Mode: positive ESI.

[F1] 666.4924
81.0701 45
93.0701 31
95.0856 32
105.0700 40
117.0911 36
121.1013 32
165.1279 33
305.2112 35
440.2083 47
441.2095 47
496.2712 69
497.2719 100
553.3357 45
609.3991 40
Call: Best ion formula, uncertain: C38H68NO8+. A better scan would help confirm this. Some main peaks are unassigned, so the spectrum may be mixed. Eluted at 354 s.

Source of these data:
Source: Zea mays with Bacillus subtilis
Mass spectrometer: Q-Exactive
Preparation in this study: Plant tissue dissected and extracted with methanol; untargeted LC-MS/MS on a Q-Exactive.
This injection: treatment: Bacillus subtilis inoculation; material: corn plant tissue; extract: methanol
Title: Corn-Bacillus Interaction V
Keywords: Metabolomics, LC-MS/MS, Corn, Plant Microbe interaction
